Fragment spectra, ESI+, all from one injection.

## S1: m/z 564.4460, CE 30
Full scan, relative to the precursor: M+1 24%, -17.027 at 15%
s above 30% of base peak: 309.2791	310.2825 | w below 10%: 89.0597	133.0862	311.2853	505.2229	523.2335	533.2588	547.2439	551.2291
Tentatively CCCCCCCCC=CCCCCCCCC(=O)OCCOCCOCCOCCOCCOCCO or a related isomer (C30H58O8, [M+NH4]+). Class: Fatty Acyls. Retention 312 s.
Assigned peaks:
- 309.2791 = C20H37O2+
Candidates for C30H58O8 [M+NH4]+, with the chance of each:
- CCCCCCCCC=CCCCCCCCC(=O)OCCOCCOCCOCCOCCOCCO: 0.65
- not listed: 0.35

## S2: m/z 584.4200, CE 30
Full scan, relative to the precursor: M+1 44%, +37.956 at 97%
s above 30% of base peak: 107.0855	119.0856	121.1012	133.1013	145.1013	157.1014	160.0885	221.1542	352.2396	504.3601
Low-mass fragments fit 157.1014 C12H13+, 145.1013 C11H13+, 133.1013 C10H13+, 121.1012 C9H13+, 119.0856 C9H11+, 107.0855 C8H11+. Retention 314 s.

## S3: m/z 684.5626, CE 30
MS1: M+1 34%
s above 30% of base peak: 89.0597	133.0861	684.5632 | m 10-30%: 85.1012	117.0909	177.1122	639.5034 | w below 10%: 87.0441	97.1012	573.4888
Tentatively CCCCCCCCCCCCCCCCCCOCCOCCOCCOCCOCCOCCOCCOCCOCCO or a related isomer (C36H74O10, [M+NH4]+). Retention 315 s.
Assigned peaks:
- 684.5632 = precursor
- 639.5034 = C34H71O10+
- 117.0909 = C6H13O2+
- 97.1012 = C7H13+
- 87.0441 = C4H7O2+
- 85.1012 = C6H13+
Candidates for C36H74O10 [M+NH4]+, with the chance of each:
- CCCCCCCCCCCCCCCCCCOCCOCCOCCOCCOCCOCCOCCOCCOCCO: 0.70
- not listed: 0.30

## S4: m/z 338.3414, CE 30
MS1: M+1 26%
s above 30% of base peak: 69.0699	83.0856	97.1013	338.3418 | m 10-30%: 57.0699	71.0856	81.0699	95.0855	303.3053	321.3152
C22H44NO+; most likely C22H43NO as [M+H]+. No structure assigned. Class: Fatty Acyls. Retention 316 s.
Assigned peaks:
- 338.3418 = precursor
- 321.3152 = C22H41O+
- 303.3053 = C22H39+
- 97.1013 = C7H13+
- 95.0855 = C7H11+
- 83.0856 = C6H11+
- 81.0699 = C6H9+
- 71.0856 = C5H11+
- 69.0699 = C5H9+
- 57.0699 = C4H9+

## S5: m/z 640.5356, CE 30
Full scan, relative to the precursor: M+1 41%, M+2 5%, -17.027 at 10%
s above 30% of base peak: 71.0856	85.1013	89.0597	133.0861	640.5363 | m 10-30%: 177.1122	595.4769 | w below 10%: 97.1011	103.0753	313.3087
Tentatively CCCCCCCCCCCCCCCCCCOCCOCCOCCOCCOCCOCCOCCOCCO or a related isomer (C34H70O9, [M+NH4]+). Class: Organooxygen compounds. Retention 317 s.
Assigned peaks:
- 640.5363 = precursor
- 595.4769 = C32H67O9+
- 103.0753 = C5H11O2+
- 97.1011 = C7H13+
- 85.1013 = C6H13+
- 71.0856 = C5H11+
Candidates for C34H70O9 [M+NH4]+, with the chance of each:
- CCCCCCCCCCCCCCCCCCOCCOCCOCCOCCOCCOCCOCCOCCO: 0.58
- not listed: 0.42

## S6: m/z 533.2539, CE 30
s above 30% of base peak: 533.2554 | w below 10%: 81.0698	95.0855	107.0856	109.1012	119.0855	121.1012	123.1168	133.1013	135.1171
Tentative formulas, best first: C20H41N2O14+ 0.28. Low-mass fragments fit 135.1171 C10H15+, 133.1013 C10H13+, 123.1168 C9H15+, 121.1012 C9H13+, 119.0855 C9H11+, 109.1012 C8H13+, 107.0856 C8H11+, 95.0855 C7H11+, 81.0698 C6H9+. The spectrum may be mixed. Retention 318 s.

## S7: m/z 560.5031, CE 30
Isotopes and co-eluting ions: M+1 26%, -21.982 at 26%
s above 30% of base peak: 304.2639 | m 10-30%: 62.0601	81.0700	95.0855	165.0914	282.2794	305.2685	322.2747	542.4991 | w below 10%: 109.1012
C36H66NO3+; most likely C36H65NO3 as [M+H]+. No structure assigned. A better scan would help confirm this. Retention 318 s.
Assigned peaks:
- 322.2747 = C20H36NO2+
- 304.2639 = C20H34NO+
- 282.2794 = C18H36NO+
- 165.0914 = C10H13O2+
- 109.1012 = C8H13+
- 95.0855 = C7H11+
- 81.0700 = C6H9+
- 62.0601 = C2H8NO+

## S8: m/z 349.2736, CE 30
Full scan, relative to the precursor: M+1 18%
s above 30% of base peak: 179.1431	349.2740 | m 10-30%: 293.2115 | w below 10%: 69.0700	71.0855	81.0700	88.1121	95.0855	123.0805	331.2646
Tentatively 12,15-Epoxy-13,14-dimethyleicosa-10,12,14-trienoic acid, CCCCCc1oc(C=CCCCCCCCCC(=O)O)c(C)c1C or a related isomer (C22H36O3, [M+H]+). Retention 318 s.
Assigned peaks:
- 349.2740 = precursor
- 293.2115 = C18H29O3+
- 179.1431 = C12H19O+
- 123.0805 = C8H11O+
- 95.0855 = C7H11+
- 81.0700 = C6H9+
- 71.0855 = C5H11+
- 69.0700 = C5H9+
Candidates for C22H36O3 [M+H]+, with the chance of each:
- 12,15-Epoxy-13,14-dimethyleicosa-10,12,14-trienoic acid, CCCCCc1oc(C=CCCCCCCCCC(=O)O)c(C)c1C: 0.42
- not listed: 0.58

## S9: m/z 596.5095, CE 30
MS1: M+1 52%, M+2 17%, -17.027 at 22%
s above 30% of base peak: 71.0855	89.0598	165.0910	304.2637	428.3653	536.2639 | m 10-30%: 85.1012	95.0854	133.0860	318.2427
The ion is C32H70NO8+. Class: Organooxygen compounds. A better scan would help confirm this. Retention 320 s.
Assigned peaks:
- 318.2427 = C20H32NO2+
- 304.2637 = C20H34NO+
- 165.0910 = C10H13O2+
- 95.0854 = C7H11+
- 85.1012 = C6H13+
- 71.0855 = C5H11+

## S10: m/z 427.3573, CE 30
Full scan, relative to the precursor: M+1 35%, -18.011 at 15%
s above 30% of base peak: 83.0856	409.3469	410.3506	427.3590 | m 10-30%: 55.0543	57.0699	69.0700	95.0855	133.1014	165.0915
C29H47O2+; most likely C29H46O2 as [M+H]+. No structure assigned. Class: Steroids and steroid derivatives. Retention 322 s.
Assigned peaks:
- 427.3590 = precursor
- 409.3469 = C29H45O+
- 165.0915 = C10H13O2+
- 133.1014 = C10H13+
- 95.0855 = C7H11+
- 83.0856 = C6H11+
- 69.0700 = C5H9+
- 57.0699 = C4H9+
- 55.0543 = C4H7+

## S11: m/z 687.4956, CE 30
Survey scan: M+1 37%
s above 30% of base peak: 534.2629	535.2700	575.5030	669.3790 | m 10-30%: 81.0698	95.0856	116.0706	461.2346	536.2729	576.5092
The ion is C38H72O8P+. Retention 324 s.

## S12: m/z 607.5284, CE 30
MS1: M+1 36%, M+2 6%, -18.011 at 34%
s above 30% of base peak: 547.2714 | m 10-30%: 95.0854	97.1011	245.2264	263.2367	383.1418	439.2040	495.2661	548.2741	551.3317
Low-mass fragments fit 97.1011 C7H13+, 95.0854 C7H11+. Retention 324 s.

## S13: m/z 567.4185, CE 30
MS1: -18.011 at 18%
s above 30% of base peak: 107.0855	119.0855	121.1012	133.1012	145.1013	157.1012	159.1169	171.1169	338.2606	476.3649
Low-mass fragments fit 171.1169 C13H15+, 159.1169 C12H15+, 157.1012 C12H13+, 145.1013 C11H13+, 133.1012 C10H13+, 121.1012 C9H13+, 119.0855 C9H11+, 107.0855 C8H11+. Retention 324 s.

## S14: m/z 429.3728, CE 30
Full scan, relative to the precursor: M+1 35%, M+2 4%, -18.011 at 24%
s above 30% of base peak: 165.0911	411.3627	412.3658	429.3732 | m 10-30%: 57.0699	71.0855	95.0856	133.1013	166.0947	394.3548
Best ion formula, uncertain: C29H49O2+. Retention 325 s.
Assigned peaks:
- 429.3732 = precursor
- 411.3627 = C29H47O+
- 165.0911 = C10H13O2+
- 133.1013 = C10H13+
- 95.0856 = C7H11+
- 71.0855 = C5H11+
- 57.0699 = C4H9+

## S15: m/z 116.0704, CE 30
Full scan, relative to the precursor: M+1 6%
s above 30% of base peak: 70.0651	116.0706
C5H10NO2+; most likely C5H9NO2 as [M+H]+. No structure assigned. Class: Carboxylic acids and derivatives. Retention 325 s.
Assigned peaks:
- 116.0706 = precursor
- 70.0651 = C4H8N+
Candidates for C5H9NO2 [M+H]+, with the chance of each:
- Proline, O=C(O)C1CCCN1: 0.34
- not listed: 0.66

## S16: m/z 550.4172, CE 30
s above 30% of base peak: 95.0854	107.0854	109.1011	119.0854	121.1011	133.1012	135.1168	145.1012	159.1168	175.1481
Low-mass fragments fit 159.1168 C12H15+, 145.1012 C11H13+, 135.1168 C10H15+, 133.1012 C10H13+, 121.1011 C9H13+, 119.0854 C9H11+, 109.1011 C8H13+, 107.0854 C8H11+, 95.0854 C7H11+. Retention 326 s.

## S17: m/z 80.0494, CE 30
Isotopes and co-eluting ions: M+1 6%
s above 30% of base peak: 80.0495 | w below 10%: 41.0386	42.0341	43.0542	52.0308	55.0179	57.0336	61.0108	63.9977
Best ion formula, uncertain: C5H6N+. Retention 327 s.

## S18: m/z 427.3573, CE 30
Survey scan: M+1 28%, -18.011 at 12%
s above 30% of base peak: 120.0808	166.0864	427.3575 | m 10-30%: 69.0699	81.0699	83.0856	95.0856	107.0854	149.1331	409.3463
Neutral losses: H2O to 409.3463. Low-mass fragments fit 166.0864 C9H12NO2+, 120.0808 C8H10N+, 107.0854 C8H11+, 95.0856 C7H11+, 83.0856 C6H11+, 81.0699 C6H9+, 69.0699 C5H9+. Possible markers: 120.0808 (phenylalanine immonium). Retention 328 s.

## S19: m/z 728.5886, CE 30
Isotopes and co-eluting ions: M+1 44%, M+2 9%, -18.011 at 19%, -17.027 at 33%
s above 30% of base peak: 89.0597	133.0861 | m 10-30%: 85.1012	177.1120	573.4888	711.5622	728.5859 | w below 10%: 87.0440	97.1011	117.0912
Tentatively CCCCCCCCCCCCCCCCCCOCCOCCOCCOCCOCCOCCOCCOCCOCCOCCO or a related isomer (C38H78O11, [M+NH4]+). Retention 328 s.
Assigned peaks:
- 728.5859 = precursor
- 711.5622 = C38H79O11+
- 117.0912 = C6H13O2+
- 97.1011 = C7H13+
- 87.0440 = C4H7O2+
- 85.1012 = C6H13+
Candidates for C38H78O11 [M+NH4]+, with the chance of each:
- CCCCCCCCCCCCCCCCCCOCCOCCOCCOCCOCCOCCOCCOCCOCCOCCO: 0.51
- not listed: 0.49

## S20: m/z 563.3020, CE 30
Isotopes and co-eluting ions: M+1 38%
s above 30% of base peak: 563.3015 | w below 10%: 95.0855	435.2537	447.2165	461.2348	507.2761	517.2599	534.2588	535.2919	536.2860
Neutral losses: C2H6O to 517.2599. Low-mass fragments fit 95.0855 C7H11+. Retention 330 s.

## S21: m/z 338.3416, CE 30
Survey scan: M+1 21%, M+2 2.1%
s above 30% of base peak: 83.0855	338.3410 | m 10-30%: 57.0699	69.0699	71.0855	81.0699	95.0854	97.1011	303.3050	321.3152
C22H44NO+; most likely C22H43NO as [M+H]+. No structure assigned. Class: Fatty Acyls. Retention 331 s.
Assigned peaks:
- 338.3410 = precursor
- 321.3152 = C22H41O+
- 303.3050 = C22H39+
- 97.1011 = C7H13+
- 95.0854 = C7H11+
- 83.0855 = C6H11+
- 81.0699 = C6H9+
- 71.0855 = C5H11+
- 69.0699 = C5H9+
- 57.0699 = C4H9+

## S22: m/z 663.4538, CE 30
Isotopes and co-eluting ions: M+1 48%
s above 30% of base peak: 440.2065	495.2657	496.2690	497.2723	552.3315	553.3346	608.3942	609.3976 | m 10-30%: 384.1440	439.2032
Best ion formula, uncertain: C42H64O4P+. Retention 331 s.

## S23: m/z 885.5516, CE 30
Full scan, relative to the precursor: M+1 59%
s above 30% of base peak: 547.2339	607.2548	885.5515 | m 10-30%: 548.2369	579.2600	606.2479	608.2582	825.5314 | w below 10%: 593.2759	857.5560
Tentatively Pheophytin-b, C=Cc1c(C)c2cc3nc(c4c5[nH]c(cc6nc(cc1[nH]2)C(C=O)=C6CC)c(C)c5C(=O)C4C(=O)OC)C(CCC(=O)OCC=C(C)CCCC(C)CCCC(C)CCCC(C)C)C3C or a related isomer (C55H72N4O6, [M+H]+). Class: Tetrapyrroles and derivatives. Retention 333 s.
Assigned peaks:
- 885.5515 = precursor
- 857.5560 = C54H73N4O5+
- 825.5314 = C53H69N4O4+
- 607.2548 = C35H35N4O6+
- 606.2479 = C35H34N4O6+•
- 593.2759 = C35H37N4O5+
- 579.2600 = C34H35N4O5+
- 547.2339 = C33H31N4O4+
Candidates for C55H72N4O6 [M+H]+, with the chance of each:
- Pheophytin-b, C=Cc1c(C)c2cc3nc(c4c5[nH]c(cc6nc(cc1[nH]2)C(C=O)=C6CC)c(C)c5C(=O)C4C(=O)OC)C(CCC(=O)OCC=C(C)CCCC(C)CCCC(C)CCCC(C)C)C3C: 0.63
- not listed: 0.37

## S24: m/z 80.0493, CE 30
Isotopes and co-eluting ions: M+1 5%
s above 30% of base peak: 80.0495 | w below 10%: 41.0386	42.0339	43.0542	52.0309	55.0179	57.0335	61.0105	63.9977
Best ion formula, uncertain: C5H6N+. Retention 334 s.

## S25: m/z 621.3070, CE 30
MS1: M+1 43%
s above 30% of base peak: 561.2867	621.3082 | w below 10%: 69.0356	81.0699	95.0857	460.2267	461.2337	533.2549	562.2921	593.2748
C37H41N4O5+; most likely C37H40N4O5 as [M+H]+. No structure assigned. Class: Tetrapyrroles and derivatives. Retention 335 s.
Assigned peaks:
- 621.3082 = precursor
- 593.2748 = C35H37N4O5+
- 561.2867 = C35H37N4O3+
- 533.2549 = C33H33N4O3+
- 460.2267 = C32H30NO2+
- 95.0857 = C7H11+
- 81.0699 = C6H9+
Candidates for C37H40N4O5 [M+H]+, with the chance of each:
- C=Cc1c(C)c2cc3nc(c4c5[nH]c(cc6nc(cc1[nH]2)C(C)=C6CC)c(C)c5C(=C)C4(O)C(=O)OC)C(CCC(=O)OCC)C3: 0.07
- CCC1=C(C)C2=NC1=CC1=C(C)C3=C(O)CC(=C4NC(=CC5=NC(=C2)C(C=CCOC(C)=O)=C5C)C(C)C4CCC(=O)OC)C3=N1: 0.06
- not listed: 0.87

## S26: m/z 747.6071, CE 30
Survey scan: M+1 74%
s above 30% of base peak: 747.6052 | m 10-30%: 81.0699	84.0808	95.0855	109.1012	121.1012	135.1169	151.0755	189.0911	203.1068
Low-mass fragments fit 151.0755 C9H11O2+, 135.1169 C10H15+, 121.1012 C9H13+, 109.1012 C8H13+, 95.0855 C7H11+, 84.0808 C5H10N+, 81.0699 C6H9+. Possible markers: 84.0808 (lysine or pipecolate immonium). Retention 336 s.

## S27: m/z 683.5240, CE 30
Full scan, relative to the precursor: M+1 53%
s above 30% of base peak: 331.2634	683.5234 | m 10-30%: 81.0699	95.0856	179.1429 | w below 10%: 93.0698	105.0700	121.1013	329.2477	333.2804
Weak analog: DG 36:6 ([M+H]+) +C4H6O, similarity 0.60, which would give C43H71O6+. Low-mass fragments fit 121.1013 C9H13+, 105.0700 C8H9+, 95.0856 C7H11+, 93.0698 C7H9+, 81.0699 C6H9+. Retention 337 s.

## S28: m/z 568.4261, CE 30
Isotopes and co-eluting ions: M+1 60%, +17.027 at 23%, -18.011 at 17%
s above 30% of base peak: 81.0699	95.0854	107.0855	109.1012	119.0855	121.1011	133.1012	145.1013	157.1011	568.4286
Tentative formulas, best first: C38H54N3O+ 0.54. Top candidate: [M+H]+ of C38H53N3O. Under C38H54N3O+: main product ions: 157.1011 C12H13+, 145.1013 C11H13+, 133.1012 C10H13+, 121.1011 C9H13+, 119.0855 C9H11+, 109.1012 C8H13+, 107.0855 C8H11+, 95.0854 C7H11+, 81.0699 C6H9+. Retention 337 s.

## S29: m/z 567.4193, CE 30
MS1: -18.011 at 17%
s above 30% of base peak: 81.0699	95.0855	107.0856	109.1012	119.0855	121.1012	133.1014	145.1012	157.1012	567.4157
Low-mass fragments fit 157.1012 C12H13+, 145.1012 C11H13+, 133.1014 C10H13+, 121.1012 C9H13+, 119.0855 C9H11+, 109.1012 C8H13+, 107.0856 C8H11+, 95.0855 C7H11+, 81.0699 C6H9+. Retention 337 s.

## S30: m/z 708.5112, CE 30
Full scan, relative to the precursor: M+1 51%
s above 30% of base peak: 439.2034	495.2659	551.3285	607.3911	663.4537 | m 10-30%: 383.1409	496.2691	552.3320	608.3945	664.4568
Tentative formulas, best first: C44H71NO4P+ 0.26. Neutral losses: C2H7N to 663.4537. Retention 338 s.

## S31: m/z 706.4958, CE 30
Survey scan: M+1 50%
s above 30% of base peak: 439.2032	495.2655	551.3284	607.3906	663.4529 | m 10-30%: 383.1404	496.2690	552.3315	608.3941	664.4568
Tentative formulas, best first: C44H69NO4P+ 0.20. Retention 339 s.

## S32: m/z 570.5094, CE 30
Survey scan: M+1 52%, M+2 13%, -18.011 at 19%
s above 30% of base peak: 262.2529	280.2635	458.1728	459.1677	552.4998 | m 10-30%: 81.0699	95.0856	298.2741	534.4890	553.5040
C34H68NO5+; most likely C34H67NO5 as [M+H]+. No structure assigned. A better scan would help confirm this. Retention 340 s.
Assigned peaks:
- 552.4998 = C34H66NO4+
- 534.4890 = C34H64NO3+
- 298.2741 = C18H36NO2+
- 280.2635 = C18H34NO+
- 262.2529 = C18H32N+
- 95.0856 = C7H11+
- 81.0699 = C6H9+

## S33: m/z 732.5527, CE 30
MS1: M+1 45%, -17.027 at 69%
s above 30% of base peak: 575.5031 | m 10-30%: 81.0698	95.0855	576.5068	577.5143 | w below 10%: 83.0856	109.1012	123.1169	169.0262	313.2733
Best ion formula, uncertain: C40H79NO8P+. Retention 341 s.
Assigned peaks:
- 575.5031 = C37H67O4+
- 313.2733 = C19H37O3+
- 169.0262 = C4H10O5P+
- 123.1169 = C9H15+
- 109.1012 = C8H13+
- 95.0855 = C7H11+
- 83.0856 = C6H11+
- 81.0698 = C6H9+

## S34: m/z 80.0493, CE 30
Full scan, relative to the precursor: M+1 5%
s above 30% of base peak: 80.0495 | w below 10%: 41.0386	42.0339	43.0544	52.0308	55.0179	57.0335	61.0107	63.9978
Best ion formula, uncertain: C5H6N+. Retention 341 s.

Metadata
Sample origin: Medicago sativa (alfalfa silage)
Acquired on: Thermo Orbitrap Exploris 120
Study design: Alfalfa silage was prepared with or without a Lactiplantibacillus plantarum BX62 inoculant and analysed by untargeted metabolomics. The study asks whether inoculation changes silage flavonoid content, which is linked to higher milk fat in goats fed the silage.
Material: alfalfa silage
Method: positive mode
Treatment: no inoculation (water spray control)
Sample: sample source: CK Silage; chromatography: Reversed phase; Phenomenex Kinetex HILIC (50 x 2.1 mm, 2.6 μm)
Data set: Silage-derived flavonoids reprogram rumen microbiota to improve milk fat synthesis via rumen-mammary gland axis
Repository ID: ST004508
